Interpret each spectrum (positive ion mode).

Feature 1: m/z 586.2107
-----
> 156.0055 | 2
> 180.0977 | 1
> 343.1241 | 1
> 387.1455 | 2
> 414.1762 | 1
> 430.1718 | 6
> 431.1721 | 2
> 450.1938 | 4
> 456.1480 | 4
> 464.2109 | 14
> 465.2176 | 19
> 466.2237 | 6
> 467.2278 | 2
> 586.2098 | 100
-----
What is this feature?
Ranked ion formulas (unconfirmed): C26H36NO14+ 0.10. tR 4.5 min.

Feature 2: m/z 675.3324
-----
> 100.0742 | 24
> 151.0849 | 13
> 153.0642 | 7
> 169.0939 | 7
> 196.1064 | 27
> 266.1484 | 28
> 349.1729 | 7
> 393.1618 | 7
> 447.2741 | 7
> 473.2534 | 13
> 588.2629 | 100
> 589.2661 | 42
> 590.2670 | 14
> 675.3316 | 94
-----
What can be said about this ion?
Best ion formula, uncertain: C36H47N6O5S+. tR 4.6 min.
Peak formulas, by exact mass: m/z 266.1484 C13H20N3O3+; m/z 588.2629 C32H38N5O4S+ loss of C4H9NO; m/z 675.3316 C36H47N6O5S+ (precursor)
Ranked candidates for C36H48N6O6S [M+H-H2O]+: O=C(NC(CCC(Cc1ccccc1)NC(=O)C(CCN1CCOCC1)NC(=O)N1CCOCC1)Cc1ccccc1)OCc1cncs1: 30%; not listed: 70%

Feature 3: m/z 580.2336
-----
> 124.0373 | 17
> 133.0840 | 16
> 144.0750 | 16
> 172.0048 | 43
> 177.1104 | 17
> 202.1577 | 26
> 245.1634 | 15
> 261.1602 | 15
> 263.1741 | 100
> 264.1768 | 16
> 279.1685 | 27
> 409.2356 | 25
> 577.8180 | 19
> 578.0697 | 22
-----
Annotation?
Not annotated. tR 4.6 min.

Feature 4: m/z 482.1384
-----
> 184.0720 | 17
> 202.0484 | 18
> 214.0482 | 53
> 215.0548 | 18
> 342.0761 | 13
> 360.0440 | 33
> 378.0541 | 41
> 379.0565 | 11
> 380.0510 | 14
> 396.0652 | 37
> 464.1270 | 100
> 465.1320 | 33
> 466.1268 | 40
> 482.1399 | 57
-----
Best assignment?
Mass differences fit H2O to 464.1270. tR 4.7 min.

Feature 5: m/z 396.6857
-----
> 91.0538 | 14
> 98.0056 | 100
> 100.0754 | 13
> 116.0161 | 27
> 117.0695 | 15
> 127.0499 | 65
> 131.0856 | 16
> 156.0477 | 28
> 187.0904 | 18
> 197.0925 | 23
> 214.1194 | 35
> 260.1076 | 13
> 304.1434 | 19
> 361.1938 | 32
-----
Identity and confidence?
Small ions: 131.0856 C10H11+, 117.0695 C9H9+. tR 4.7 min.

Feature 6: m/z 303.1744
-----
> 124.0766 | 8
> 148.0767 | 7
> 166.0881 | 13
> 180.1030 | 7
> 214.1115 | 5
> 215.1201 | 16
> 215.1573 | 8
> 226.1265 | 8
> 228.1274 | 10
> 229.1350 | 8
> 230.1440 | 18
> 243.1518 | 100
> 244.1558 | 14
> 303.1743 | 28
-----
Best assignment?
Mass differences fit C2H4O2 to 243.1518. Ranked ion formulas (unconfirmed): C14H27N2O3S+ 0.87. If right, neutral C14H26N2O3S, [M+H]+. Assuming C14H27N2O3S+: fragment formulas: 243.1518 C12H23N2OS+, 229.1350 C11H21N2OS+, 226.1265 C12H20NOS+, 215.1573 C11H23N2S+, 215.1201 C10H19N2OS+, 180.1030 C10H14NO2+, 166.0881 C6H16NO2S+, 148.0767 C9H10NO+, 124.0766 C7H10NO+. tR 4.8 min.

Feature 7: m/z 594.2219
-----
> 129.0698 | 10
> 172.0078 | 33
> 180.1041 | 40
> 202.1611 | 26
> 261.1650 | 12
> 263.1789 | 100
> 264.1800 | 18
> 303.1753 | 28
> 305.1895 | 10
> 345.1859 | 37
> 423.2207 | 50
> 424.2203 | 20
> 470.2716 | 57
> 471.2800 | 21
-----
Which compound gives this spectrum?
Small ions: 129.0698 C10H9+. tR 4.8 min.

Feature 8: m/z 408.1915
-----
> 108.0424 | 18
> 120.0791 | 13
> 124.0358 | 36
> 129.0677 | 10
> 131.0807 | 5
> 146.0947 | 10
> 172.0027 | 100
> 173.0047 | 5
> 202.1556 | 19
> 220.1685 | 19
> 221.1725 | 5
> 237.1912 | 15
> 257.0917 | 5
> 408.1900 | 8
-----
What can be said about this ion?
[M+H]+ of C20H29N3O4S; a weak lead is CC(C)CN(CC(O)C(N)Cc1ccccc1)S(=O)(=O)c1ccc(N)c(O)c1 or something close to it. Likely class: Benzene and substituted derivatives. tR 5.0 min.
Peak formulas, by exact mass: m/z 131.0807 C5H11N2O2+; m/z 202.1556 C9H20N3O2+; m/z 220.1685 C14H22NO+ loss of C6H8N2O3S; m/z 257.0917 C14H13N2O3+ loss of C6H17NOS; m/z 408.1900 C20H30N3O4S+ (precursor)
Ranked candidates for C20H29N3O4S [M+H]+: CC(C)CN(CC(O)C(N)Cc1ccccc1)S(=O)(=O)c1ccc(N)c(O)c1: 27%; CC(C)CN(CC(O)C(N)Cc1ccccc1)S(=O)(=O)c1ccc(O)c(N)c1: 11%; CC(C)CN(CC(O)C(N)Cc1ccccc1)S(=O)(=O)c1ccc(NO)cc1: 4%; not listed: 58%

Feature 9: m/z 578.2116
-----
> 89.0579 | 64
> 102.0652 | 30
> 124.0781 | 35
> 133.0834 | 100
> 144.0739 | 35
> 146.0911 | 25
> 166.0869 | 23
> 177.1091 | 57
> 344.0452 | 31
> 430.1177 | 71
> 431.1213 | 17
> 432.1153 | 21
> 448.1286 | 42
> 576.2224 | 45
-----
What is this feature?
Small ions: 146.0911 C5H12N3O2+, 102.0652 C3H8N3O+. tR 5.0 min.

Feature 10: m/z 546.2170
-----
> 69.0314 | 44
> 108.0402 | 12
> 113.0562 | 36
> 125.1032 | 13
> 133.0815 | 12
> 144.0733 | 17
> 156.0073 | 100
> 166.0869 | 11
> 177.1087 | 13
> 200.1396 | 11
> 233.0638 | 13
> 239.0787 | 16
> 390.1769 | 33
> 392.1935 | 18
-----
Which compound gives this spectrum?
Best ion formula, uncertain: C24H36NO13+. The call may need more than this one scan. tR 5.0 min.
Peak formulas, by exact mass: m/z 166.0869 C9H12NO2+; m/z 233.0638 C9H13O7+; m/z 390.1769 C17H28NO9+ loss of C7H8O4; m/z 392.1935 C17H30NO9+ loss of C7H6O4

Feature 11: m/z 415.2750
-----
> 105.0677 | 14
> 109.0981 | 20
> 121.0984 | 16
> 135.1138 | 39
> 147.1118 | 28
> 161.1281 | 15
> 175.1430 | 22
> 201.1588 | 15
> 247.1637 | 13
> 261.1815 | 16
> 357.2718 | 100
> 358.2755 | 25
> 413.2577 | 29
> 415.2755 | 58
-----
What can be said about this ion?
Small ions: 147.1118 C6H15N2O2+. tR 5.6 min.

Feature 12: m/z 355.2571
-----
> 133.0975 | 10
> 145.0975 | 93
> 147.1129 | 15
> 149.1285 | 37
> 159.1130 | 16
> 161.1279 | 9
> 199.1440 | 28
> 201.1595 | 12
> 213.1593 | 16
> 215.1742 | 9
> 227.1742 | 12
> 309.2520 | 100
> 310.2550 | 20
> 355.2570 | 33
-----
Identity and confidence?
Mass differences fit CH2O2 to 309.2520. Ranked ion formulas (unconfirmed): C19H35N2O4+ 0.70. If right, neutral C19H34N2O4, [M+H]+. Assuming C19H35N2O4+: assigned ions: 309.2520 C18H33N2O2+, 227.1742 C12H23N2O2+, 215.1742 C11H23N2O2+, 213.1593 C11H21N2O2+, 201.1595 C10H21N2O2+, 199.1440 C10H19N2O2+, 161.1279 C7H17N2O2+, 159.1130 C7H15N2O2+, 149.1285 C6H17N2O2+, 147.1129 C6H15N2O2+, 145.0975 C6H13N2O2+, 133.0975 C5H13N2O2+. tR 5.6 min.

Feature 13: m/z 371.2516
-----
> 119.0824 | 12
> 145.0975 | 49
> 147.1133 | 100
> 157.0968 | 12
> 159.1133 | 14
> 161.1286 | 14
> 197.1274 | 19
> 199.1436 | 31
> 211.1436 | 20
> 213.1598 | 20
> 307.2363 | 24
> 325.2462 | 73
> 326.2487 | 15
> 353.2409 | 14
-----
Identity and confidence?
Mass differences fit H2O to 353.2409, CH2O2 to 325.2462, CH2O2 + H2O to 307.2363. Ranked ion formulas (unconfirmed): C19H35N2O5+ 0.53. If right, neutral C19H34N2O5, [M+H]+. Assuming C19H35N2O5+: fragments: 353.2409 C19H33N2O4+, 325.2462 C18H33N2O3+, 307.2363 C18H31N2O2+, 213.1598 C11H21N2O2+, 211.1436 C11H19N2O2+, 199.1436 C10H19N2O2+, 197.1274 C10H17N2O2+, 161.1286 C7H17N2O2+, 159.1133 C7H15N2O2+, 157.0968 C7H13N2O2+, 147.1133 C6H15N2O2+, 145.0975 C6H13N2O2+, 119.0824 C4H11N2O2+. tR 5.6 min.

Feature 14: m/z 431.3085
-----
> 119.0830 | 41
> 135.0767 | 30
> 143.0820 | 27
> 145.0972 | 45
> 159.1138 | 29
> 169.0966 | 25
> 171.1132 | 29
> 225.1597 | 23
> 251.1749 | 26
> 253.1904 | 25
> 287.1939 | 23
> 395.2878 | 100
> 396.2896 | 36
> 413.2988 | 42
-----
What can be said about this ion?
Mass differences fit H2O to 413.2988, 2 H2O to 395.2878. tR 5.7 min.

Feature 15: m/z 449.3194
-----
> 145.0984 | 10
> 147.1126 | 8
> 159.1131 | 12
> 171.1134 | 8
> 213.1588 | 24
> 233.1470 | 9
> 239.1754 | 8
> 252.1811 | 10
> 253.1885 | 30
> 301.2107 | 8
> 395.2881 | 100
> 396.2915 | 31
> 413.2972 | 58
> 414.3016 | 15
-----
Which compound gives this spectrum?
Mass differences fit 2 H2O to 413.2972, 3 H2O to 395.2881. tR 5.7 min.

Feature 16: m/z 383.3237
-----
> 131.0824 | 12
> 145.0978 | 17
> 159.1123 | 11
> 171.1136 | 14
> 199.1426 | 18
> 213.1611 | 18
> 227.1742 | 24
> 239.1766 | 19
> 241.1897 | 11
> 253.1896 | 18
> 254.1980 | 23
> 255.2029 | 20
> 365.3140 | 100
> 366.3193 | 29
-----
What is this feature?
Mass differences fit H2O to 365.3140. Ranked ion formulas (unconfirmed): C22H43N2O3+ 0.69. If right, neutral C22H42N2O3, [M+H]+. Assuming C22H43N2O3+: fragments: 365.3140 C22H41N2O2+, 253.1896 C14H25N2O2+, 241.1897 C13H25N2O2+, 239.1766 C13H23N2O2+, 227.1742 C12H23N2O2+, 213.1611 C11H21N2O2+, 199.1426 C10H19N2O2+, 171.1136 C8H15N2O2+, 159.1123 C7H15N2O2+, 145.0978 C6H13N2O2+, 131.0824 C5H11N2O2+. tR 6.0 min.

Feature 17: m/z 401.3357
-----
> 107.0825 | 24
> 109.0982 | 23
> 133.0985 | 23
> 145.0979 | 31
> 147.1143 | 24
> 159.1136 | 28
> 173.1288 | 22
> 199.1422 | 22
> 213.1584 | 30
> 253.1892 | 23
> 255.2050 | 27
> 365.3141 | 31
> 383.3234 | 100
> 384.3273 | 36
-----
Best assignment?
Mass differences fit H2O to 383.3234, 2 H2O to 365.3141. tR 6.2 min.

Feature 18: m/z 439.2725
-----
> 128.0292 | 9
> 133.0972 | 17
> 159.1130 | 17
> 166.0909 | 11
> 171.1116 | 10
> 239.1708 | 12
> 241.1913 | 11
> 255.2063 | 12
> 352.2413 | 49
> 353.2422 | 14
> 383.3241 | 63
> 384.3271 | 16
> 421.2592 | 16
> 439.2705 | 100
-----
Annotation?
Mass differences fit H2O to 421.2592. tR 6.2 min.

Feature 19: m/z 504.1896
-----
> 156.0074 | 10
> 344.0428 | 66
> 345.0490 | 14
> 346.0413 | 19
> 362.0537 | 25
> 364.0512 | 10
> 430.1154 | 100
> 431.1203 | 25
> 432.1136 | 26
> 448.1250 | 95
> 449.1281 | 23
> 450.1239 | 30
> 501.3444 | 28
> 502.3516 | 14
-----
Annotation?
Best ion formula, uncertain: C31H28FNNaO3+. This ion alone may not settle the call. Much of the strong signal is not assigned to this ion. tR 6.4 min.

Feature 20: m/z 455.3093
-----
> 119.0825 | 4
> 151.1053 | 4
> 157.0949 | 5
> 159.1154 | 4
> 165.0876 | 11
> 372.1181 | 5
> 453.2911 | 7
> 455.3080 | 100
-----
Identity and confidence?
Composition C27H44NaO4+; not identified further. This ion alone may not settle the call. tR 6.5 min.

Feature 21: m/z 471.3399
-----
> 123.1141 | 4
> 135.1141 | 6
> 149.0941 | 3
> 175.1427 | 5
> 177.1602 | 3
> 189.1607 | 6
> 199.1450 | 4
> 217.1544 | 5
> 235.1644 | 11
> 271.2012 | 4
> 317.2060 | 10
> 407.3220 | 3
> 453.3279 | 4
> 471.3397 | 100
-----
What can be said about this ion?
Mass differences fit H2O to 453.3279, CH2O2 + H2O to 407.3220. Ranked ion formulas (unconfirmed): C25H47N2O6+ 0.19. tR 6.8 min.

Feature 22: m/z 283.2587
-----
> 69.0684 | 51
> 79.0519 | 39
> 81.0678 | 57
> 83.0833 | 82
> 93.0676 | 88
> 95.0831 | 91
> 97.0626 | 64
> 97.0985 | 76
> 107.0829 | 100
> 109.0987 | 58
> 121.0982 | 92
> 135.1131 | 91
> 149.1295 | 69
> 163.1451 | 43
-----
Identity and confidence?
Small ions: 69.0684 C5H9+. tR 7.0 min.

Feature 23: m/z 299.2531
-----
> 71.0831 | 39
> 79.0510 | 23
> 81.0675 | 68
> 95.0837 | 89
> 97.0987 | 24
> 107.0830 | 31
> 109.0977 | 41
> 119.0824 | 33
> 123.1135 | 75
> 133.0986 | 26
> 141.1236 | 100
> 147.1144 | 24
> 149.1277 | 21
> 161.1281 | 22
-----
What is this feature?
Not annotated. tR 7.2 min.

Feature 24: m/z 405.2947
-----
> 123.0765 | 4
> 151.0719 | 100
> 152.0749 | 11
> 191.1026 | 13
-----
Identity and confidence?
Ranked ion formulas (unconfirmed): C20H41N2O6+ 0.45. tR 7.4 min.

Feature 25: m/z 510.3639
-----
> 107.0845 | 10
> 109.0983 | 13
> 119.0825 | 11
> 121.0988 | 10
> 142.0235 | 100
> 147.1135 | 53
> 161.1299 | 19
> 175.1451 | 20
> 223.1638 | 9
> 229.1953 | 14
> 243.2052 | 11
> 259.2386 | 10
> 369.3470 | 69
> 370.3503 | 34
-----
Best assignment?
Mass differences fit C2H8NO4P to 369.3470. tR 7.9 min.

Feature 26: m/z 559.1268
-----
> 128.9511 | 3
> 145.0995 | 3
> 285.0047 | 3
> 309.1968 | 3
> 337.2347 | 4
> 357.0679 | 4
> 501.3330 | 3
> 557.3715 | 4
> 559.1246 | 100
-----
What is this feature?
Reads as siloxane background ion. A better scan would help confirm this. tR 8.3 min.

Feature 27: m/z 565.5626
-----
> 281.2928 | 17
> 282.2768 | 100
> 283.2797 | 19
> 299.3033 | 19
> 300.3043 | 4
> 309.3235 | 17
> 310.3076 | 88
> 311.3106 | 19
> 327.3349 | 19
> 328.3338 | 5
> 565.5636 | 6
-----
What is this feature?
Likely N-[2-(hexadecanoylamino)ethyl]octadecanamide, CCCCCCCCCCCCCCCCCC(=O)NCCNC(=O)CCCCCCCCCCCCCCC or a close isomer (C36H72N2O2, [M+H]+). Likely class: Fatty Acyls. tR 9.5 min.
Peak formulas, by exact mass: m/z 281.2928 C18H37N2+; m/z 282.2768 C18H36NO+; m/z 299.3033 C18H39N2O+; m/z 309.3235 C20H41N2+; m/z 310.3076 C20H40NO+; m/z 327.3349 C20H43N2O+; m/z 565.5636 C36H73N2O2+ (precursor)
Ranked candidates for C36H72N2O2 [M+H]+: N-[2-(hexadecanoylamino)ethyl]octadecanamide, CCCCCCCCCCCCCCCCCC(=O)NCCNC(=O)CCCCCCCCCCCCCCC: 73%; not listed: 27%

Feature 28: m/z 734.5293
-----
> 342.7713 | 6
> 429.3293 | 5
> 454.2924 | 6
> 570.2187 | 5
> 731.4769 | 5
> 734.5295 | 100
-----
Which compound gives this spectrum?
Best ion formula, uncertain: C44H73NNaO6+. A better scan would help confirm this. tR 9.8 min.

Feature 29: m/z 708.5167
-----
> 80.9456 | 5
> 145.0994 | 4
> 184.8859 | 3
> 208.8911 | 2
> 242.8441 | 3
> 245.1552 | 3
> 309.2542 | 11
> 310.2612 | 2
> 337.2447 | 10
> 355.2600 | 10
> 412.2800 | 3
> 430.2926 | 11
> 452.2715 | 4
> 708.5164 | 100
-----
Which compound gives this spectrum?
Likely formula C42H71NO6 ([M+Na]+, ion C42H71NNaO6+). Likely class: Steroids and steroid derivatives. This ion alone may not settle the call. tR 9.9 min.
Peak formulas, by exact mass: m/z 245.1552 C16H21O2+; m/z 412.2800 C24H39NNaO3+; m/z 708.5164 C42H71NNaO6+ (precursor)

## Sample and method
Species: Homo sapiens
Acquired on: maXis
Preparation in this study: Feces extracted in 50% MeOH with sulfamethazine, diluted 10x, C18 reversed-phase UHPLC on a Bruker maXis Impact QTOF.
Run details: extract: 50% methanol; material: feces; clinical group: HIV infection with opioid and methamphetamine addiction; treatment: no buffer; method: C18 RP-UHPLC, Bruker maXis Impact
Data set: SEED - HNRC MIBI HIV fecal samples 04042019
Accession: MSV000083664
